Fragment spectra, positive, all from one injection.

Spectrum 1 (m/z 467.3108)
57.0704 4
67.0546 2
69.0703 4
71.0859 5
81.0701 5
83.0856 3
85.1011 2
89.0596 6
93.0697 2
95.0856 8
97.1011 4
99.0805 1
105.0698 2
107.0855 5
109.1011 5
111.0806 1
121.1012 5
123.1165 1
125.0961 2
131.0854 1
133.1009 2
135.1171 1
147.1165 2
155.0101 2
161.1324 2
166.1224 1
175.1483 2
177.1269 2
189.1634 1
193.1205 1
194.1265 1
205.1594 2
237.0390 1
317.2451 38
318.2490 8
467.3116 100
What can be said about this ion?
Fragments with one fitting formula: 109.1011 C8H13+, 107.0855 C8H11+, 105.0698 C8H9+, 97.1011 C7H13+, 95.0856 C7H11+, 89.0596 C4H9O2+, 83.0856 C6H11+, 81.0701 C6H9+, 71.0859 C5H11+, 69.0703 C5H9+, 57.0704 C4H9+. Candidate ion formulas, none certain: C25H43N2O6+ (score 0.33, explains 93%). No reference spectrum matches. It comes off at 324 s.

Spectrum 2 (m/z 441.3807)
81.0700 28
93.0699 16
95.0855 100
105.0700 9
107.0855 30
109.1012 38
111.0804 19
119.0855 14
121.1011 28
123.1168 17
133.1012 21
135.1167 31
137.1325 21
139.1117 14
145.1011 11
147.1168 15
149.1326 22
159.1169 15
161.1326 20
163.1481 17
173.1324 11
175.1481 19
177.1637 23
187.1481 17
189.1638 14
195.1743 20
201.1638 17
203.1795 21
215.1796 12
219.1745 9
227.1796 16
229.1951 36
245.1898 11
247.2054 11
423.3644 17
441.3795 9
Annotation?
Fragments with one fitting formula: 173.1324 C13H17+, 163.1481 C12H19+, 161.1326 C12H17+, 159.1169 C12H15+, 149.1326 C11H17+, 147.1168 C11H15+, 145.1011 C11H13+, 137.1325 C10H17+, 135.1167 C10H15+, 133.1012 C10H13+, 123.1168 C9H15+, 119.0855 C9H11+, 109.1012 C8H13+, 107.0855 C8H11+, 105.0700 C8H9+, 95.0855 C7H11+, 93.0699 C7H9+, 81.0700 C6H9+. Candidate ion formulas, none certain: C24H49N4O3+ (score 0.14, explains 96%). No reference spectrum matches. It comes off at 324 s.

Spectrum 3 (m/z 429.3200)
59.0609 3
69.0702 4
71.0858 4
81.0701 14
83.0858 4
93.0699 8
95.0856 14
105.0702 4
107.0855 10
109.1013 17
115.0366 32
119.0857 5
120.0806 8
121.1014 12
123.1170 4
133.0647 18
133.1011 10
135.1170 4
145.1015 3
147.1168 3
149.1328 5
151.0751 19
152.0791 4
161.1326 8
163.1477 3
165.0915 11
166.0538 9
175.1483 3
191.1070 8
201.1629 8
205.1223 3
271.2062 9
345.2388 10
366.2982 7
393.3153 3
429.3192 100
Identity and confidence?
Fragments with one fitting formula: 163.1477 C12H19+, 161.1326 C12H17+, 149.1328 C11H17+, 147.1168 C11H15+, 145.1015 C11H13+, 135.1170 C10H15+, 133.1011 C10H13+, 123.1170 C9H15+, 120.0806 C8H10N+, 119.0857 C9H11+, 109.1013 C8H13+, 107.0855 C8H11+, 105.0702 C8H9+, 95.0856 C7H11+, 93.0699 C7H9+, 83.0858 C6H11+, 81.0701 C6H9+, 71.0858 C5H11+, 69.0702 C5H9+, 59.0609 C2H7N2+. No confident formula. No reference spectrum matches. It comes off at 324 s.

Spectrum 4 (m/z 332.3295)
57.0704 1
58.0657 19 C3H8N+
69.0704 2
91.0543 51 C7H7+
92.0576 3
95.0856 1
119.0855 1
240.2686 26 C16H34N+ (loss of C7H8)
241.2721 5
332.3309 100 C23H42N+ precursor
Identity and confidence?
Likely Benzyl-dimethyl-tetradecylammonium, CCCCCCCCCCCCCC[N+](C)(C)Cc1ccccc1 or a close isomer (C23H42N, [M]+). Likely class: Benzene and substituted derivatives. Estimated probability 0.82. It comes off at 324 s.
Structure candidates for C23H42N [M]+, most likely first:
- Benzyl-dimethyl-tetradecylammonium, CCCCCCCCCCCCCC[N+](C)(C)Cc1ccccc1, p=82%
- none of these, p=18%

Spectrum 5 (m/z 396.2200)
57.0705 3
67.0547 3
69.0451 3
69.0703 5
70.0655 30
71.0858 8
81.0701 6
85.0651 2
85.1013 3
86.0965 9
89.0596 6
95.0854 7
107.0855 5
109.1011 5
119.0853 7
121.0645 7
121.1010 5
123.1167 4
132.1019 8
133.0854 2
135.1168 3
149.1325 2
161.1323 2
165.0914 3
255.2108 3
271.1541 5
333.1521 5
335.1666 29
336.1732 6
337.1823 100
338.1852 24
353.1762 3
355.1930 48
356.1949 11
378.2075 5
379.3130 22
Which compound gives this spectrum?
Candidate ion formulas, none certain: C21H34NO4S+ (score 0.75, explains 83%). Top candidate: [M+H]+ of C21H33NO4S. Assuming C21H34NO4S+: fragments: 378.2075 C21H32NO3S+, 355.1930 C19H31O4S+, 337.1823 C19H29O3S+, 335.1666 C19H27O3S+, 333.1521 C19H25O3S+, 132.1019 C6H14NO2+, 123.1167 C9H15+, 121.0645 C8H9O+, 119.0853 C9H11+, 109.1011 C8H13+, 107.0855 C8H11+, 95.0854 C7H11+, 86.0965 C5H12N+, 81.0701 C6H9+, 71.0858 C5H11+, 70.0655 C4H8N+, 69.0703 C5H9+. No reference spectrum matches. It comes off at 325 s.

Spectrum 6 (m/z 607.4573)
55.0547 3 C4H7+
59.0496 17 C3H7O+
67.0548 7 C5H7+
69.0704 5 C5H9+
71.0860 6 C5H11+
79.0546 2 C6H7+
81.0700 12 C6H9+
83.0859 3 C6H11+
85.0649 2
93.0702 7 C7H9+
95.0854 10 C7H11+
97.1013 7 C7H13+
99.0807 5 C6H11O+
105.0700 3 C8H9+
107.0858 2
109.1012 2
117.0912 3 C6H13O2+
119.0859 2 C9H11+
121.1012 5
131.0855 2
133.1017 5 C10H13+
135.1170 3 C10H15+
139.1118 2 C9H15O+
145.1010 2
147.1165 2
163.1124 2
167.0705 2
185.1319 2
277.2174 6 C18H29O2+
279.2304 2
293.2112 5 C18H29O3+
337.2350 55 C18H34NaO4+
338.2378 9
345.2394 2
447.3467 5 C26H48NaO4+ (loss of C8H16O3)
607.4562 100 C34H64NaO7+ precursor
What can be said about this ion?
Tentative composition C34H64NaO7+. It comes off at 325 s.

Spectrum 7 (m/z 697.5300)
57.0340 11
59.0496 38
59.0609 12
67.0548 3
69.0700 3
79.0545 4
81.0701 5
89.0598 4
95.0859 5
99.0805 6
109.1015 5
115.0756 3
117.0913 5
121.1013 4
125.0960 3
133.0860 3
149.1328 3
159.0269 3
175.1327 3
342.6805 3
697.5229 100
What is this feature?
Fragments with one fitting formula: 149.1328 C11H17+, 109.1015 C8H13+, 95.0859 C7H11+, 89.0598 C4H9O2+, 81.0701 C6H9+, 79.0545 C6H7+, 69.0700 C5H9+, 67.0548 C5H7+, 59.0609 C2H7N2+, 59.0496 C3H7O+, 57.0340 C3H5O+. No confident formula. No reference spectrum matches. It comes off at 326 s.

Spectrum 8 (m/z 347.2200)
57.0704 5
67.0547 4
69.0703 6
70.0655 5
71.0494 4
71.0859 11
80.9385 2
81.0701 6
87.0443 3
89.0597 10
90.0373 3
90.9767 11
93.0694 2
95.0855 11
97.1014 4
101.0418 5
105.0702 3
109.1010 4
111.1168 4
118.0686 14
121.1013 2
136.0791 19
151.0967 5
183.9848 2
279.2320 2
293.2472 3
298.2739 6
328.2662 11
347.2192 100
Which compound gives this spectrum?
Fragments with one fitting formula: 111.1168 C8H15+, 109.1010 C8H13+, 105.0702 C8H9+, 97.1014 C7H13+, 95.0855 C7H11+, 93.0694 C7H9+, 89.0597 C4H9O2+, 87.0443 C4H7O2+, 81.0701 C6H9+, 71.0859 C5H11+, 70.0655 C4H8N+, 69.0703 C5H9+, 67.0547 C5H7+, 57.0704 C4H9+. No confident formula. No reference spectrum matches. It comes off at 327 s.

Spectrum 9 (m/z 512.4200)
57.0704 27 C4H9+
59.0496 4 C3H7O+
59.0610 2
67.0548 2
69.0704 3
71.0859 21 C5H11+
73.0652 5 C4H9O+
81.0701 4 C6H9+
83.0858 3
85.1013 16 C6H13+
87.0442 3
89.0598 100 C4H9O2+
90.0631 4
95.0858 2
97.1011 5 C7H13+
99.1172 3
107.0854 2
109.1013 2
111.1170 3
117.0912 5 C6H13O2+
121.1013 3
133.0859 48 C6H13O3+
134.0897 3
177.1122 15 C8H17O4+
239.1495 2
257.2477 5 C16H33O2+
327.2012 9 C14H31O8+ (loss of C12H27N)
447.3463 4
495.3945 6
496.3933 2
What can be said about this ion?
[M+NH4]+ of C26H54O8; a weak lead is Dodecylheptaglycol, CCCCCCCCCCCCOCCOCCOCCOCCOCCOCCOCCO or something close to it. Likely class: Organooxygen compounds. Estimated probability 0.53. It comes off at 328 s.
Structure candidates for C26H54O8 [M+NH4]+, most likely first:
- Dodecylheptaglycol, CCCCCCCCCCCCOCCOCCOCCOCCOCCOCCOCCO, p=53%
- none of these, p=47%

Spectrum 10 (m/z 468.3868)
57.0704 27 C4H9+
67.0547 2
69.0703 4
71.0859 25 C5H11+
73.0649 5 C4H9O+
81.0701 4
83.0857 3
85.1013 18 C6H13+
87.0443 3
89.0598 100
90.0631 4
95.0857 4
97.1015 4
111.1170 3
117.0911 3
121.1014 3
133.0859 51
134.0897 3
177.1122 14
239.1496 2
257.2476 4
283.1747 16 C12H27O7+ (loss of C12H27N)
301.2737 2
379.3139 2
447.3461 5
451.3653 10 C24H51O7+ (loss of NH3)
452.3659 3
Identity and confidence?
[M+NH4]+ of C24H50O7; a weak lead is Hexaethylene glycol monododecyl ether, CCCCCCCCCCCCOCCOCCOCCOCCOCCOCCO or something close to it. Likely class: Organooxygen compounds. Estimated probability 0.57. It comes off at 328 s.
Structure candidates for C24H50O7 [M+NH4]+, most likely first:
- Hexaethylene glycol monododecyl ether, CCCCCCCCCCCCOCCOCCOCCOCCOCCOCCO, p=57%
- none of these, p=43%

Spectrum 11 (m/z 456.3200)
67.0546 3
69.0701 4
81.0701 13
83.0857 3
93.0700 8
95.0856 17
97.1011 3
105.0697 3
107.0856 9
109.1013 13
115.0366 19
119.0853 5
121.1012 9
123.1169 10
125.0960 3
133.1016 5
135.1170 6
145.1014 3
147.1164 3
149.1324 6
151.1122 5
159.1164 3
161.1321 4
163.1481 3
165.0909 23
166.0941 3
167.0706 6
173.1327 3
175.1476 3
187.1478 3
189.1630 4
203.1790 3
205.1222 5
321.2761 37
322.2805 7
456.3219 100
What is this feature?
Fragments with one fitting formula: 173.1327 C13H17+, 163.1481 C12H19+, 161.1321 C12H17+, 159.1164 C12H15+, 151.1122 C10H15O+, 149.1324 C11H17+, 147.1164 C11H15+, 145.1014 C11H13+, 135.1170 C10H15+, 133.1016 C10H13+, 123.1169 C9H15+, 119.0853 C9H11+, 109.1013 C8H13+, 107.0856 C8H11+, 105.0697 C8H9+, 97.1011 C7H13+, 95.0856 C7H11+, 93.0700 C7H9+, 83.0857 C6H11+, 81.0701 C6H9+, 69.0701 C5H9+, 67.0546 C5H7+. No confident formula. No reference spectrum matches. It comes off at 329 s.

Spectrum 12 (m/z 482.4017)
57.0704 25 C4H9+
71.0858 25 C5H11+
81.0701 40 C6H9+
89.0598 64
95.0856 100 C7H11+
107.0855 40 C8H11+
109.1012 76 C8H13+
111.0805 41 C7H11O+
119.0855 32 C9H11+
121.1012 43
123.1168 30 C9H15+
133.0860 37
133.1012 36 C10H13+
135.1168 47 C10H15+
139.1117 23 C9H15O+
147.1167 29 C11H15+
149.1326 48 C11H17+
161.1326 40 C12H17+
163.1481 62 C12H19+
175.1481 39 C13H19+
177.1638 38 C13H21+
187.1482 22 C14H19+
189.1637 38 C14H21+
191.1794 22 C14H23+
201.1638 35 C15H21+
203.1795 59 C15H23+
215.1795 41 C16H23+
217.1951 28 C16H25+
219.1744 23 C15H23O+
221.1900 27 C15H25O+
229.1952 30 C17H25+
233.1901 23 C16H25O+
247.2055 30 C17H27O+
423.3620 74
424.3656 26
441.3726 47
What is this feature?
Tentative composition C25H56NO7+. Likely class: Organooxygen compounds. This scan alone may not settle the call. Estimated probability 0.89. It comes off at 329 s.

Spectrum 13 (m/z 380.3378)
57.0704 26 C4H9+
69.0702 3
71.0859 22 C5H11+
73.0650 2
81.0701 2
83.0856 3
85.1013 16 C6H13+
89.0598 100
90.0630 5
97.1011 3
99.1168 3
107.0703 7 C4H11O3+
129.0479 7
133.0859 41
134.0892 2
145.0427 8
151.0968 5 C6H15O4+
177.1122 10
195.1227 47 C8H19O5+ (loss of C12H27N)
196.1263 4
257.2472 2
363.3117 25 C20H43O5+ (loss of NH3)
364.3144 6
Identity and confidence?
Likely 3,6,9,12-Tetraoxatetracosan-1-ol, CCCCCCCCCCCCOCCOCCOCCOCCO or a close isomer (C20H42O5, [M+NH4]+). Likely class: Organooxygen compounds. Estimated probability 0.79. It comes off at 329 s.
Structure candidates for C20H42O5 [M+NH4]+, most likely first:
- 3,6,9,12-Tetraoxatetracosan-1-ol, CCCCCCCCCCCCOCCOCCOCCOCCO, p=79%
- 2-[2-[2-[2-(5-methylundecoxy)ethoxy]ethoxy]ethoxy]ethanol, CCCCCCC(C)CCCCOCCOCCOCCOCCO, p=5%
- none of these, p=16%

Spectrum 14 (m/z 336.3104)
55.0548 2
57.0704 27 C4H9+
67.0546 2
69.0702 4
71.0859 24 C5H11+
81.0701 5 C6H9+
83.0856 3
85.1013 16 C6H13+
89.0598 100
90.0632 4
95.0856 5 C7H11+
97.1014 3
99.1173 2
107.0703 6 C4H11O3+
109.1012 3
133.0859 22
151.0966 72 C6H15O4+ (loss of C12H27N)
152.1002 5
319.2839 13 C18H39O4+ (loss of NH3)
320.2879 3
Which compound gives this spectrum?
Likely Triethylene Glycol Monododecyl Ether, CCCCCCCCCCCCOCCOCCOCCO or a close isomer (C18H38O4, [M+NH4]+). Likely class: Organooxygen compounds. Estimated probability 0.79. It comes off at 330 s.
Structure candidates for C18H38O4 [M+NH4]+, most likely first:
- Triethylene Glycol Monododecyl Ether, CCCCCCCCCCCCOCCOCCOCCO, p=79%
- 2-[2-[2-(10-methylundecoxy)ethoxy]ethoxy]ethanol, CC(C)CCCCCCCCCOCCOCCOCCO, p=3%
- none of these, p=18%

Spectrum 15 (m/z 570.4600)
57.0704 31 C4H9+
59.0495 3
69.0703 3
71.0859 31 C5H11+
73.0287 30 C3H5O2+
73.0649 4 C4H9O+
81.0700 3
83.0856 3
85.1013 21 C6H13+
87.0441 5 C4H7O2+
89.0598 100 C4H9O2+
90.0631 4
95.0856 2
97.1013 3
99.1169 3
107.0705 2
111.1168 3
113.1323 3
117.0911 5 C6H13O2+
121.1012 2
127.0391 4 C6H7O3+
127.1484 2
131.0704 3
133.0859 63 C6H13O3+
134.0891 4
177.1122 20 C8H17O4+
221.1372 3
283.1752 3
327.2014 3
371.2275 12 C16H35O9+ (loss of C13H29N)
447.3465 4
553.4301 2
What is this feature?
[M+NH4]+ of C29H60O9; a weak lead is CCCCCCCCCCCCCOCCOCCOCCOCCOCCOCCOCCOCCO or something close to it. Likely class: Organooxygen compounds. Estimated probability 0.53. It comes off at 330 s.
Structure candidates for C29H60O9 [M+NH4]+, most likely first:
- CCCCCCCCCCCCCOCCOCCOCCOCCOCCOCCOCCOCCO, p=53%
- CC(C)CCCCCCCCCCOCCOCCOCCOCCOCCOCCOCCOCCO, p=5%
- CCCCCCCCCCCC(C)OCCOCCOCCOCCOCCOCCOCCOCCO, p=4%
- none of these, p=38%

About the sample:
Sample origin: Mus musculus
MS platform: Q Exactive
Preparation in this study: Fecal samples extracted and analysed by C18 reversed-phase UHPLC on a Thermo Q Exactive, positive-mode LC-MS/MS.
Run details: medium: regular chow diet; time: day 4 of sleep disruption; strain: C57BL/6N; treatment: sleep disruption; latitude and longitude as deposited: 42.06 N, 87.67 W; method: C18 RP UHPLC, Q Exactive, positive mode; material: feces
Study: ONR MouseStudy
